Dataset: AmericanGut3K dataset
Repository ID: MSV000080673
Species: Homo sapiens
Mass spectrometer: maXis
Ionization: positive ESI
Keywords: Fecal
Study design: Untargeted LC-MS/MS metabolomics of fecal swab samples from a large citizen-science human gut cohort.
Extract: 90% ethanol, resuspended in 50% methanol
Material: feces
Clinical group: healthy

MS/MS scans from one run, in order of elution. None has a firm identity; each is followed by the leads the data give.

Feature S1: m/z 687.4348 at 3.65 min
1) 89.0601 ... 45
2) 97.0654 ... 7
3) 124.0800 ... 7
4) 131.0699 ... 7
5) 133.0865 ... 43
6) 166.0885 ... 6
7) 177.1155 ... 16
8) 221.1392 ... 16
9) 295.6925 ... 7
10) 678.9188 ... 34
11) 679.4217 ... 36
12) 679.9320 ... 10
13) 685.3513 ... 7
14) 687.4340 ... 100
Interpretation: Low-mass fragments fit 97.0654 C6H9O+, 89.0601 C4H9O2+. Possible markers: 89.0601 (polyethylene glycol unit). No confident formula. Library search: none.

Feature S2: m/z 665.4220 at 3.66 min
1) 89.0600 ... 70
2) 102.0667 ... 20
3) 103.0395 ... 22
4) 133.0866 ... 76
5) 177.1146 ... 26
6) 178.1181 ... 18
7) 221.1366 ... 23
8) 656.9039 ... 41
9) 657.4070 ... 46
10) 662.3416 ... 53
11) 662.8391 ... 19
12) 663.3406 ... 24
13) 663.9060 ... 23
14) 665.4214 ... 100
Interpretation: Ion formula probably C32H66KO11+. This scan alone may not settle the call.

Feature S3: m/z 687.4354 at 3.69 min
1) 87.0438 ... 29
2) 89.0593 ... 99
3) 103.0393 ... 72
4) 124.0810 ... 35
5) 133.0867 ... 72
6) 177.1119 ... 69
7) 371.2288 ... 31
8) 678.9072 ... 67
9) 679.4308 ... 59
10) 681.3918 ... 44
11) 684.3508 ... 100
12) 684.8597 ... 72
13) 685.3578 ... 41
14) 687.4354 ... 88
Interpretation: Low-mass fragments fit 103.0393 C4H7O3+, 89.0593 C4H9O2+, 87.0438 C4H7O2+. Possible markers: 89.0593 (polyethylene glycol unit). No confident formula. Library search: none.

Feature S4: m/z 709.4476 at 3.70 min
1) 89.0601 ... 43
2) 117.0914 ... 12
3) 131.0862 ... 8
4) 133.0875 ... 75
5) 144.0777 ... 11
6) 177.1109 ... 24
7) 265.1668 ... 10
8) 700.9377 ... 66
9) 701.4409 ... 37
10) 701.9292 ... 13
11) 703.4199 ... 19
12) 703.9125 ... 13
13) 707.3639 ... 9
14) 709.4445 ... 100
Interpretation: Ion formula probably C34H65N2O13+. Another ion of the same compound would help confirm this. Estimated probability 0.70.
Assigned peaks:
  709.4445 = C34H65N2O13+ (precursor)
  265.1668 = C15H23NO3+•
  131.0862 = C10H11+
  117.0914 = C6H13O2+
  89.0601 = C4H9O2+

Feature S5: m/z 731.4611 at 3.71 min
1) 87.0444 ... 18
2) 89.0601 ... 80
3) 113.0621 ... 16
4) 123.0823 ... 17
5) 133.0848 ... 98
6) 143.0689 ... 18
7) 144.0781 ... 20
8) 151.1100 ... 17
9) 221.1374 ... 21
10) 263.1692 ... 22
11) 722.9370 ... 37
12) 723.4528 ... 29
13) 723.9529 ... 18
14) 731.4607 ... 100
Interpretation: Low-mass fragments fit 89.0601 C4H9O2+, 87.0444 C4H7O2+. Possible markers: 89.0601 (polyethylene glycol unit). No confident formula. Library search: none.

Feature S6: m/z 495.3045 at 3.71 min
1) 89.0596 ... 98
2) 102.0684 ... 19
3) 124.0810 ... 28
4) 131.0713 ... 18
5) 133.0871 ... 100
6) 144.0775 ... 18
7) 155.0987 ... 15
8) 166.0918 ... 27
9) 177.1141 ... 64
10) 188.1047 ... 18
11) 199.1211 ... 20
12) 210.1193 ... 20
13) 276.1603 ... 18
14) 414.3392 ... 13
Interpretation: Low-mass fragments fit 89.0596 C4H9O2+. Possible markers: 89.0596 (polyethylene glycol unit). No confident formula. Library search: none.

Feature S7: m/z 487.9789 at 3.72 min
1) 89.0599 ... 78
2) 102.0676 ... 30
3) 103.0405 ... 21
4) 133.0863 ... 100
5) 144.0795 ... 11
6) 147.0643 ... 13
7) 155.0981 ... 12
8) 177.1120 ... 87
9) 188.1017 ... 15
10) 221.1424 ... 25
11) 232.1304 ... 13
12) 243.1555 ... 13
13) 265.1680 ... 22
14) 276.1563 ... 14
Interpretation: Low-mass fragments fit 89.0599 C4H9O2+. Possible markers: 89.0599 (polyethylene glycol unit). No confident formula. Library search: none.

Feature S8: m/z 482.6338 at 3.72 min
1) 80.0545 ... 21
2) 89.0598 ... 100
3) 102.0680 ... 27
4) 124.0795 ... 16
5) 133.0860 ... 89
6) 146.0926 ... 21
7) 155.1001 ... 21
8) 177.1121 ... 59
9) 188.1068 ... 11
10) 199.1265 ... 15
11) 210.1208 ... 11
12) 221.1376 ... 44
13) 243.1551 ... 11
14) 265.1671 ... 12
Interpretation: Low-mass fragments fit 89.0598 C4H9O2+. Possible markers: 89.0598 (polyethylene glycol unit). No confident formula. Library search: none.

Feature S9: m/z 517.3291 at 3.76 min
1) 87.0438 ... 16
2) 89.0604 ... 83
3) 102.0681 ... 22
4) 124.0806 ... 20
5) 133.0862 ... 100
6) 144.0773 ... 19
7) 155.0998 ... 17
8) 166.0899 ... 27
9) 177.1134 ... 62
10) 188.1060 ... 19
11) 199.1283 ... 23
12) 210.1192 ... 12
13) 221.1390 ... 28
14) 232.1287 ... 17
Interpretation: Ion formula probably C27H50O7P+. This scan alone may not settle the call. Estimated probability 0.76.
Assigned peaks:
  87.0438 = C4H7O2+

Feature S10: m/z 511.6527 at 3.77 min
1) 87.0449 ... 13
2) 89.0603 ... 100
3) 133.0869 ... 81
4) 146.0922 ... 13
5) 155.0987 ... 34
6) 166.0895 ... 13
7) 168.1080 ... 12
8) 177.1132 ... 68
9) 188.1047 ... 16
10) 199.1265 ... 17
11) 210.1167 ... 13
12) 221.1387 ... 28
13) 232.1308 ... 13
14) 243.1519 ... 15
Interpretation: Low-mass fragments fit 89.0603 C4H9O2+, 87.0449 C4H7O2+. Possible markers: 89.0603 (polyethylene glycol unit). No confident formula. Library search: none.

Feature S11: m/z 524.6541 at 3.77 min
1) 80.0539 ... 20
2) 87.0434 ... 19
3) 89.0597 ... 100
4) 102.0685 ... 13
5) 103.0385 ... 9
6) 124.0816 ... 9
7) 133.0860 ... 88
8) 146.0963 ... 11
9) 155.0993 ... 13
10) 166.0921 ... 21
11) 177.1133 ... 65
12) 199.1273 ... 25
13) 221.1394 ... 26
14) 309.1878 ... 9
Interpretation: Low-mass fragments fit 146.0963 C10H12N+, 103.0385 C4H7O3+, 89.0597 C4H9O2+, 87.0434 C4H7O2+. Possible markers: 89.0597 (polyethylene glycol unit). No confident formula. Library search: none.

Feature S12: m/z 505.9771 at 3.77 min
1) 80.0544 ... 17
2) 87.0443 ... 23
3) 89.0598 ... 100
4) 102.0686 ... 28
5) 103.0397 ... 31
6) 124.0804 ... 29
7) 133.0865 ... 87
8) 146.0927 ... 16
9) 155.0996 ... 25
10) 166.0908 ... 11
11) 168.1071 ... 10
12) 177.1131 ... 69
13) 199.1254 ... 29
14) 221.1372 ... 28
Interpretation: Low-mass fragments fit 103.0397 C4H7O3+, 89.0598 C4H9O2+, 87.0443 C4H7O2+. Possible markers: 89.0598 (polyethylene glycol unit). No confident formula. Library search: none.

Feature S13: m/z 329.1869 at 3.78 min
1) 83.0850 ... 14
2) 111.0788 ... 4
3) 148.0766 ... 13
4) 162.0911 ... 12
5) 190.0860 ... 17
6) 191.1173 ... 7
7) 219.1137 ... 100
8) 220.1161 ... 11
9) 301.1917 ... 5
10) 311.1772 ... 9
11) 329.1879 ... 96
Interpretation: Candidate ion formulas, none certain: C19H25N2O3+ 0.72. Top candidate: [M+H]+ of C19H24N2O3. Under C19H25N2O3+: fragments: 301.1917 C18H25N2O2+, 219.1137 C12H15N2O2+, 191.1173 C11H15N2O+, 190.0860 C11H12NO2+, 162.0911 C10H12NO+, 83.0850 C6H11+. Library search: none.

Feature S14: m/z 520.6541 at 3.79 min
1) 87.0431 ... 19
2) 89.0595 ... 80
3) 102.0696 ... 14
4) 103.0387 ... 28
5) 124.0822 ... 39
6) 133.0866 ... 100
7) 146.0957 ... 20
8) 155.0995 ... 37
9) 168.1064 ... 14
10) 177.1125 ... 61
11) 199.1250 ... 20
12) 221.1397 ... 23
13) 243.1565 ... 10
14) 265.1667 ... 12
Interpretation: Low-mass fragments fit 146.0957 C10H12N+, 103.0387 C4H7O3+, 89.0595 C4H9O2+, 87.0431 C4H7O2+. Possible markers: 89.0595 (polyethylene glycol unit). No confident formula. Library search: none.

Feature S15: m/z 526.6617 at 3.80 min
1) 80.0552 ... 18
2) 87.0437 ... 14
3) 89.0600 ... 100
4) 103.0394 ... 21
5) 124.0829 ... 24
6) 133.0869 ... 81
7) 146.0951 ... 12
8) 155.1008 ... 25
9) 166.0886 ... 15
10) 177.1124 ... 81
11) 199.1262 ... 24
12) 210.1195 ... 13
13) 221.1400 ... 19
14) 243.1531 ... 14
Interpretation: Low-mass fragments fit 103.0394 C4H7O3+, 89.0600 C4H9O2+, 87.0437 C4H7O2+. Possible markers: 89.0600 (polyethylene glycol unit). No confident formula. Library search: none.

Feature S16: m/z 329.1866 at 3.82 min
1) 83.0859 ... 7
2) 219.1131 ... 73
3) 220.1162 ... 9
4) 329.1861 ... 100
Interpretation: Likely formula C19H24N2O3 ([M+H]+, ion C19H25N2O3+). Likely class: Tetrahydroisoquinolines. Estimated probability 1.00.
Assigned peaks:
  329.1861 = C19H25N2O3+ (precursor)
  219.1131 = C12H15N2O2+
  83.0859 = C6H11+
Candidates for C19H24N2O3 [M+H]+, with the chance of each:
  0.30 O=C(C1CCCCC1)N1CC(=O)N2CCc3ccc(O)cc3C2C1
  0.03 O=C(C1CCCCC1)N1CC(=O)N2CCc3cc(O)ccc3C2C1 (in silico)
  0.67 other

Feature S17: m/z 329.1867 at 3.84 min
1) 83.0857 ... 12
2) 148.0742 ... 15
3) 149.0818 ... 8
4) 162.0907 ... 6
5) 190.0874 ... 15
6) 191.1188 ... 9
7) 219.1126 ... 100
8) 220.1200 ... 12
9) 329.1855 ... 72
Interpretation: Likely formula C19H24N2O3 ([M+H]+, ion C19H25N2O3+). This scan alone may not settle the call. Estimated probability 0.78.
Assigned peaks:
  329.1855 = C19H25N2O3+ (precursor)
  220.1200 = C12H16N2O2+•
  219.1126 = C12H15N2O2+
  162.0907 = C10H12NO+
  83.0857 = C6H11+
Candidates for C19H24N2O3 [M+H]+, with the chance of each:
  0.16 O=C(C1CCCCC1)N1CC(=O)N2CCc3ccc(O)cc3C2C1
  0.04 O=C(C1CCCCC1)N1CC(=O)N2CCc3cccc(O)c3C2C1 (in silico)
  0.03 O=C(C1CCCCC1)N1CC(=O)N2CCc3cc(O)ccc3C2C1 (in silico)
  0.03 O=C(C1CCCCC1)N1CC(=O)N2CCc3c(O)cccc3C2C1
  0.74 other

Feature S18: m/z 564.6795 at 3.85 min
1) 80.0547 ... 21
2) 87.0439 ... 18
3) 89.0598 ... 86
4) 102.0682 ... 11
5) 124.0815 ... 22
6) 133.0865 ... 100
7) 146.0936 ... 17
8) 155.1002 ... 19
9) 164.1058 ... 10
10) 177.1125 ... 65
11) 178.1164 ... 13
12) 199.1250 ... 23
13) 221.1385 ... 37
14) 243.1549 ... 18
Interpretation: Low-mass fragments fit 89.0598 C4H9O2+, 87.0439 C4H7O2+. Possible markers: 89.0598 (polyethylene glycol unit). No confident formula. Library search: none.

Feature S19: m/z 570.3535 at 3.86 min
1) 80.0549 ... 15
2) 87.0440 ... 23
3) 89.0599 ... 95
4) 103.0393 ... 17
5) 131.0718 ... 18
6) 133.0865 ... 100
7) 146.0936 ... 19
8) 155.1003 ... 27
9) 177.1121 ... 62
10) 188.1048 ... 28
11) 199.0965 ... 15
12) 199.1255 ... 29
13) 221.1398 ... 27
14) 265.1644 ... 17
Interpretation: Low-mass fragments fit 103.0393 C4H7O3+, 89.0599 C4H9O2+, 87.0440 C4H7O2+. Possible markers: 89.0599 (polyethylene glycol unit). No confident formula. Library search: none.

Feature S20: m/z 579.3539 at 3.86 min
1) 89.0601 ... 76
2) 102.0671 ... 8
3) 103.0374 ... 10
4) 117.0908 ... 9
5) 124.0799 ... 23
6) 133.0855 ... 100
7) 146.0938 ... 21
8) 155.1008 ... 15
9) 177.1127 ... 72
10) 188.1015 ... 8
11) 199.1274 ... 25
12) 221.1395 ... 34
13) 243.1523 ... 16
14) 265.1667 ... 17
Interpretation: Ion formula probably C32H51O9+. This scan alone may not settle the call. Estimated probability 0.86.
Assigned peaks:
  117.0908 = C6H13O2+

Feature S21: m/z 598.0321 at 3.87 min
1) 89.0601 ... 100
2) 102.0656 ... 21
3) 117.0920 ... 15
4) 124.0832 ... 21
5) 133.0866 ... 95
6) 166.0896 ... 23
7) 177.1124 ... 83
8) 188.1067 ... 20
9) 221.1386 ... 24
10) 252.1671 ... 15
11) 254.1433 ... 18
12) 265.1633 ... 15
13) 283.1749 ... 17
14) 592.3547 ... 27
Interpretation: Low-mass fragments fit 102.0656 C3H8N3O+, 89.0601 C4H9O2+. Possible markers: 89.0601 (polyethylene glycol unit). No confident formula. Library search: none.

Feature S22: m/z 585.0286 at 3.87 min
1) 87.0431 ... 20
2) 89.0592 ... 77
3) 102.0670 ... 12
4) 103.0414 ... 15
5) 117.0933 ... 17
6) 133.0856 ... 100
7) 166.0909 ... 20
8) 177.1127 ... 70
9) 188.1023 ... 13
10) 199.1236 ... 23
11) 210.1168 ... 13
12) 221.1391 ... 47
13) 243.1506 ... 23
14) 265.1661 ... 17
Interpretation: Low-mass fragments fit 89.0592 C4H9O2+, 87.0431 C4H7O2+. Possible markers: 89.0592 (polyethylene glycol unit). No confident formula. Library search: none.

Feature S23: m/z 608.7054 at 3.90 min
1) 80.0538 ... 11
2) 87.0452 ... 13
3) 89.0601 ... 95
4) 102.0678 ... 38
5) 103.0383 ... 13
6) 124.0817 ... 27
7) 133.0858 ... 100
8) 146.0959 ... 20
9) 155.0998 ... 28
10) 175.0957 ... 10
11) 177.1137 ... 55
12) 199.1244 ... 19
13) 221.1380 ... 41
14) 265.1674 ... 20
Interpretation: Low-mass fragments fit 146.0959 C10H12N+, 103.0383 C4H7O3+, 89.0601 C4H9O2+. Possible markers: 89.0601 (polyethylene glycol unit). No confident formula. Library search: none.

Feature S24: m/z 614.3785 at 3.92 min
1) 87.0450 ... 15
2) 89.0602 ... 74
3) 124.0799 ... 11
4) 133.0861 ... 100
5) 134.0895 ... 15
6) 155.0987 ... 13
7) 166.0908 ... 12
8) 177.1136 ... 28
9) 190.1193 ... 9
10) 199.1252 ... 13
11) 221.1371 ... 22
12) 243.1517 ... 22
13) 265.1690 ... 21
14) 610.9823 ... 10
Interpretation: Ion formula probably C28H56NO13+. This scan alone may not settle the call. Estimated probability 0.77.
Assigned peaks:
  89.0602 = C4H9O2+

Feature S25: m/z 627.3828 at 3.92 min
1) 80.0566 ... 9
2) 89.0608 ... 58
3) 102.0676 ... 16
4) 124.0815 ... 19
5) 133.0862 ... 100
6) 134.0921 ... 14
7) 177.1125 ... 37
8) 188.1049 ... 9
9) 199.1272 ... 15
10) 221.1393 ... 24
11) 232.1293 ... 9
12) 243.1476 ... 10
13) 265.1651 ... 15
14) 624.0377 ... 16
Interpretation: No confident formula. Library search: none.

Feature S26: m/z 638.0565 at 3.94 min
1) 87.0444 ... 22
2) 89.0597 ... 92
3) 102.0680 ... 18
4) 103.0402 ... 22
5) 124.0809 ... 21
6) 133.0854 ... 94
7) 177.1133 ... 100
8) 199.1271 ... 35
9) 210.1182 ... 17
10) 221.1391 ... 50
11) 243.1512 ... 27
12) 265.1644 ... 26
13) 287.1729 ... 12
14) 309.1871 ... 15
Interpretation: Low-mass fragments fit 89.0597 C4H9O2+, 87.0444 C4H7O2+. Possible markers: 89.0597 (polyethylene glycol unit). No confident formula. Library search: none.

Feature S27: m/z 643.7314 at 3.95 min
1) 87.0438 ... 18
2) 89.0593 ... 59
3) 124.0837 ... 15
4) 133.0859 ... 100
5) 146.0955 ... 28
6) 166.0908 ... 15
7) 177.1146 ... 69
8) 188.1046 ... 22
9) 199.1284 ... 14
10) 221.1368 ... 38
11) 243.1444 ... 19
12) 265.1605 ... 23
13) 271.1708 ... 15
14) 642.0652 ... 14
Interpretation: Low-mass fragments fit 146.0955 C10H12N+, 89.0593 C4H9O2+, 87.0438 C4H7O2+. Possible markers: 89.0593 (polyethylene glycol unit). No confident formula. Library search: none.

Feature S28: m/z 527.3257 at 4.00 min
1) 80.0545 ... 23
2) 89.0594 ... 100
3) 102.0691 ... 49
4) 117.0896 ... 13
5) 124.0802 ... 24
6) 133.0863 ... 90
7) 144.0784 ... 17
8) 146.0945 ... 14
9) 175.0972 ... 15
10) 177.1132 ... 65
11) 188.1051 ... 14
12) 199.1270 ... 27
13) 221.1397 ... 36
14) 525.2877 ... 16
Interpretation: Low-mass fragments fit 89.0594 C4H9O2+. Possible markers: 89.0594 (polyethylene glycol unit). No confident formula. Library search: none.

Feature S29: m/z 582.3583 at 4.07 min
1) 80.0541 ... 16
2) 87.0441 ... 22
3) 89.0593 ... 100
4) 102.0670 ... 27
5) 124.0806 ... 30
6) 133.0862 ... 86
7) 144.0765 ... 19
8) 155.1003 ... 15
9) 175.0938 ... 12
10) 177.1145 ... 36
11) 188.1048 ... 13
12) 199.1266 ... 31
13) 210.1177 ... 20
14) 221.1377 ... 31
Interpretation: Low-mass fragments fit 89.0593 C4H9O2+, 87.0441 C4H7O2+. Possible markers: 89.0593 (polyethylene glycol unit). No confident formula. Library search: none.
